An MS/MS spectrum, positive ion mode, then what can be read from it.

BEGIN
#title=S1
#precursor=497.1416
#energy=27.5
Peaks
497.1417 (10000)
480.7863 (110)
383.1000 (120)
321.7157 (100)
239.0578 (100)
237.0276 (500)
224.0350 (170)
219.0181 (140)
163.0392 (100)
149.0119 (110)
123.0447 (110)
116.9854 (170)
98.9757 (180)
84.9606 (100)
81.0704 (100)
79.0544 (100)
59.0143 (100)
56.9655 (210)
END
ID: Small ions: 123.0447 C7H7O2+, 81.0704 C6H9+, 79.0544 C6H7+.

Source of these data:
Study organism: Michelia maudiae
Acquired on: Q Exactive
Study: Reference metabolome of Michelia maudiae, several tissues, redundant spectra removed
